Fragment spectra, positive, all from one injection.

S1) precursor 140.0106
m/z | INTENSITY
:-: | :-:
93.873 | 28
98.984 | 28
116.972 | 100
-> Ion formula probably C2H7NO4P+. RT 822 s. Energy setting: 40.

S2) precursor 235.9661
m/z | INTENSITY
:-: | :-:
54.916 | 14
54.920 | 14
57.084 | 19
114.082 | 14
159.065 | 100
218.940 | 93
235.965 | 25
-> Neutral losses: NH3 to 218.940. The spectrum may be mixed. RT 814 s. Energy setting: 40.

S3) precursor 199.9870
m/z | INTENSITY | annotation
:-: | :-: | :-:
78.994 | 3 | 
158.960 | 100 | CH5O5P2+ (C2H3N lost)
176.971 | 20 | 
-> Ion formula probably C3H8NO5P2+. RT 823 s. Energy setting: 40.

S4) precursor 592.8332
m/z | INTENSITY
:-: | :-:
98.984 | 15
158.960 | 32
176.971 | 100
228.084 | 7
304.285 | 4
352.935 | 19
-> Likely inorganic or metal-containing ion. RT 828 s. Energy setting: 40.

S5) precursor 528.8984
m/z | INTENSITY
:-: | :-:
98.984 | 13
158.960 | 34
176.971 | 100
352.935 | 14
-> Likely inorganic or metal-containing ion. RT 815 s. Energy setting: 40.

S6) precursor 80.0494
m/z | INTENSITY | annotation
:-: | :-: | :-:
53.039 | 2 | C4H5+ (HCN lost)
66.061 | 1 | 
80.049 | 100 | precursor
-> The ion is C5H6N+. This scan alone may not settle the call. RT 821 s. Energy setting: 40.

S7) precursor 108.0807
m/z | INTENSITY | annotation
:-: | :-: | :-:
53.039 | 2 | C4H5+ (C3H5N lost)
61.009 | 2 | 
80.049 | 6 | C5H6N+ (C2H4 lost)
90.081 | 4 | 
93.057 | 9 | C6H7N+•
96.044 | 3 | 
108.081 | 100 | precursor
-> C7H10N+; most likely C7H9N as [M+H]+. No structure assigned. RT 820 s. Energy setting: 40.
Chance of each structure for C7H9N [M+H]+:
3-ethylpyridine, CCc1cccnc1: 16%
2-ethylpyridine, CCc1ccccn1: 10%
4-Methylaniline, Cc1ccc(N)cc1: 5%
4-ethylpyridine, CCc1ccncc1: 4%
o-Toluidine, Cc1ccccc1N: 3%
something else: 62%

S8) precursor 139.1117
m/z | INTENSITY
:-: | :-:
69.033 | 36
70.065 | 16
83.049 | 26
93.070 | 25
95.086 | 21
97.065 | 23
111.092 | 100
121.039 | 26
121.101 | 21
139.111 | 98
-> Small ions: 121.101 C9H13+, 111.092 C6H11N2+, 97.065 C6H9O+, 95.086 C7H11+, 93.070 C7H9+, 83.049 C5H7O+, 70.065 C4H8N+, 69.033 C4H5O+. Often a marker: 70.065 (proline immonium); isomers are possible. The spectrum may be mixed. RT 815 s. Energy setting: 40.

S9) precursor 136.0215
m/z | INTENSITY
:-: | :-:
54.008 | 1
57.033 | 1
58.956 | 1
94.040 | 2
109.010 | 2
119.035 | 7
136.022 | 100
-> Ion formula probably C7H6NS+. The spectrum may be mixed. RT 814 s. Energy setting: 40.

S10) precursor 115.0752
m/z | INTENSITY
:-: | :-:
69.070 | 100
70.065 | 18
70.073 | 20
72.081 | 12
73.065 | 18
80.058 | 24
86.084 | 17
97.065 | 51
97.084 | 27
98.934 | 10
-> Neutral losses: H2O to 97.065, CH2O2 to 69.070. Small ions: 97.065 C6H9O+, 73.065 C4H9O+, 70.065 C4H8N+, 69.070 C5H9+. Often a marker: 70.065 (proline immonium); isomers are possible. The spectrum may be mixed. RT 818 s. Energy setting: 40.

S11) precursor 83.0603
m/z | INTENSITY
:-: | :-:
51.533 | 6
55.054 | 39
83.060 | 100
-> The ion is C4H7N2+. This scan alone may not settle the call. RT 828 s. Energy setting: 40.

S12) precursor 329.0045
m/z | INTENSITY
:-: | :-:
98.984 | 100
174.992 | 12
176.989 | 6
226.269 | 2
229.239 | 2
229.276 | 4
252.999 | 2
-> Ion formula probably C9H19Cl3O4P+. What was isolated is the M+2 isotope of that ion. RT 819 s. Energy setting: 40.

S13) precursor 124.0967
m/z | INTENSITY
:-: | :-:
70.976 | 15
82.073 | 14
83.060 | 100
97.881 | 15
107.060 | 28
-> Unassigned. RT 826 s. Energy setting: 40.

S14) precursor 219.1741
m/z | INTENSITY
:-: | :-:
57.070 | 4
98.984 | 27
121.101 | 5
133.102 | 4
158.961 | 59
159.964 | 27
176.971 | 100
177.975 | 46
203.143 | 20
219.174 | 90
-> Ion formula probably C15H23O+. Some main peaks are unassigned, so the spectrum may be mixed. RT 826 s. Energy setting: 40.

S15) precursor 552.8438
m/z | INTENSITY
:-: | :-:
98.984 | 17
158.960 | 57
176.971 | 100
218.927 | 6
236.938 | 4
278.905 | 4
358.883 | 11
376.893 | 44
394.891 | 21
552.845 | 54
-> Likely inorganic or metal-containing ion. RT 818 s. Energy setting: 40.

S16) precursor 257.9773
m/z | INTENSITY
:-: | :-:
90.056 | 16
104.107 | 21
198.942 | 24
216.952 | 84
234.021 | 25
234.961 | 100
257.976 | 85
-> Likely inorganic or metal-containing ion. The spectrum may be mixed. RT 820 s. Energy setting: 40.

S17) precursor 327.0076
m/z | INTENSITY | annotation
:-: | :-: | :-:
57.070 | 8 | C4H9+
98.984 | 100 | 
127.112 | 7 | C8H15O+
174.992 | 18 | 
228.115 | 5 | 
228.141 | 4 | 
233.035 | 3 | 
251.000 | 4 | 
304.295 | 4 | 
310.033 | 3 | 
-> Ion formula probably C9H19Cl3O4P+. RT 823 s. Energy setting: 40.
Chance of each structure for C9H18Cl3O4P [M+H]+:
Tris(1-chloro-2-propyl)phosphate, CC(CCl)OP(=O)(OC(C)CCl)OC(C)CCl: 30%
Tris(2-chloropropyl) phosphate, CC(Cl)COP(=O)(OCC(C)Cl)OCC(C)Cl: 4%
something else: 66%

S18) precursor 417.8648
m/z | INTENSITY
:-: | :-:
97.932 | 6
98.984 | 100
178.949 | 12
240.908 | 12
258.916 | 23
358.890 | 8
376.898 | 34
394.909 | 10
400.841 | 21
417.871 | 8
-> Likely inorganic or metal-containing ion. RT 823 s. Energy setting: 40.

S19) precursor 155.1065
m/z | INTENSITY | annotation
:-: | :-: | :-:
67.054 | 36 | C5H7+ (C4H8O2 lost)
83.049 | 43 | C5H7O+ (C4H8O lost)
90.094 | 100 | 
95.085 | 37 | C7H11+ (C2H4O2 lost)
98.984 | 93 | 
109.101 | 82 | C8H13+ (CH2O2 lost)
111.044 | 35 | C6H7O2+ (C3H8 lost)
113.059 | 30 | C6H9O2+ (C3H6 lost)
114.091 | 53 | 
155.106 | 41 | precursor
-> C9H15O2+; most likely C9H14O2 as [M+H]+. No structure assigned. RT 827 s. Energy setting: 40.

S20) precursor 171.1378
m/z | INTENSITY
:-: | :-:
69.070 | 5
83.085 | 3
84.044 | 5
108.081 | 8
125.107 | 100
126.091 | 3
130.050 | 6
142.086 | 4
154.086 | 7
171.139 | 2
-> Ion formula probably C10H19O2+. The spectrum may be mixed. RT 826 s. Energy setting: 40.

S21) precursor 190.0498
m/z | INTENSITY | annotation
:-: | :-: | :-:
65.039 | 3 | 
70.065 | 4 | 
93.034 | 2 | 
98.060 | 25 | 
116.070 | 48 | 
121.028 | 11 | C7H5O2+ (C3H3NO lost)
121.039 | 2 | 
149.023 | 100 | C8H5O3+ (C2H3N lost)
167.055 | 2 | 
173.070 | 6 | 
-> Ion formula probably C10H8NO3+. The spectrum may be mixed. RT 814 s. Energy setting: 40.

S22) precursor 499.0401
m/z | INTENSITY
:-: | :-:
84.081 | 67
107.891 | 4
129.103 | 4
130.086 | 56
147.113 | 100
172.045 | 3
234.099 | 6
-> Small ions: 147.113 C6H15N2O2+, 130.086 C6H12NO2+, 84.081 C5H10N+. Often a marker: 84.081 (lysine or pipecolate immonium); isomers are possible. RT 815 s. Energy setting: 40.

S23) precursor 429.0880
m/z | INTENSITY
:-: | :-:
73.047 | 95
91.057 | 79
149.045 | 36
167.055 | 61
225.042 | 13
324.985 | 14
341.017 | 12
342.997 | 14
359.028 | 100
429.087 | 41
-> Likely siloxane background ion. RT 823 s. Energy setting: 40.

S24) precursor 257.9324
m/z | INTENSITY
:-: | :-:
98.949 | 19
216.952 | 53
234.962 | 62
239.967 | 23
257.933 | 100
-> Likely inorganic or metal-containing ion. RT 826 s. Energy setting: 40.

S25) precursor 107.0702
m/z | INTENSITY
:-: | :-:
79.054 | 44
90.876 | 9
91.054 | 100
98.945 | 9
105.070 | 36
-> C4H11O3+; most likely C4H10O3 as [M+H]+. No structure assigned. Some main peaks are unassigned, so the spectrum may be mixed. RT 826 s. Energy setting: 40.

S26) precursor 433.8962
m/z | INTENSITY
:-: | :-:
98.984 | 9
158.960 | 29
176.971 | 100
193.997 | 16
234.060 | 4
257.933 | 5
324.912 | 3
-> Likely inorganic or metal-containing ion. RT 828 s. Energy setting: 40.

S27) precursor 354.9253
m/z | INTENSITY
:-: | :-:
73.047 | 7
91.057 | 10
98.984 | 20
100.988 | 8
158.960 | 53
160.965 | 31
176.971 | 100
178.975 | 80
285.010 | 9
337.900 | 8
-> Likely inorganic or metal-containing ion. The spectrum may be mixed. RT 827 s. Energy setting: 40.

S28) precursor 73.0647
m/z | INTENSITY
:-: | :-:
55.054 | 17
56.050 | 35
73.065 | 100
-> C4H9O+; most likely C4H8O as [M+H]+. No structure assigned. RT 821 s. Energy setting: 40.

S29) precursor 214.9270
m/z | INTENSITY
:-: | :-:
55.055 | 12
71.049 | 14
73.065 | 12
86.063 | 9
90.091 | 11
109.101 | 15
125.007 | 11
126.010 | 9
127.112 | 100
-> The ion is CH6KO6P2+. Another ion of the same compound would help confirm this. The spectrum may be mixed. RT 816 s. Energy setting: 40.

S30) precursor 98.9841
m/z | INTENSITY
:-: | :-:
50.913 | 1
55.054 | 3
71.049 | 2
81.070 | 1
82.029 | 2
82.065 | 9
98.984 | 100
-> Ion formula probably H4O4P+. May be an in-source fragment. RT 813 s. Energy setting: 40.

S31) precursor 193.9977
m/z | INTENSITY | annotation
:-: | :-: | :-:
72.081 | 5 | 
98.984 | 16 | 
123.011 | 2 | 
158.961 | 56 | CH5O5P2+ (H2O + NH3 lost)
176.971 | 100 | CH7O6P2+ (NH3 lost)
-> [M+NH4]+ of CH6O6P2, probably Medronic acid, O=P(O)(O)CP(=O)(O)O. RT 816 s. Energy setting: 40.
Chance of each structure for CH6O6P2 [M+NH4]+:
Medronic acid, O=P(O)(O)CP(=O)(O)O: 80%
something else: 20%

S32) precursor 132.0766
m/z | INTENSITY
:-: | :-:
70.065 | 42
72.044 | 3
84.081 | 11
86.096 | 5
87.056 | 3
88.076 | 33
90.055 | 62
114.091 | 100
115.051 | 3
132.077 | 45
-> The ion is C4H10N3O2+. The spectrum may be mixed. RT 820 s. Energy setting: 40.

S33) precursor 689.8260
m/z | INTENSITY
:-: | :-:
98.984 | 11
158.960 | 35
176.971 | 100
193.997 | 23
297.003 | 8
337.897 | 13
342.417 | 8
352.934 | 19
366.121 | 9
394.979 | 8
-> Likely inorganic or metal-containing ion. RT 827 s. Energy setting: 40.

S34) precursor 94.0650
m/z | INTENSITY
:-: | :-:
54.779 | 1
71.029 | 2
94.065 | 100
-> Ion formula probably C6H8N+. May be an in-source fragment. RT 817 s. Energy setting: 40.

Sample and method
MS platform: Thermo Q Exactive HF-X Orbitrap
Method: data-dependent MS/MS, positive mode
Run type: pooled QC
Sample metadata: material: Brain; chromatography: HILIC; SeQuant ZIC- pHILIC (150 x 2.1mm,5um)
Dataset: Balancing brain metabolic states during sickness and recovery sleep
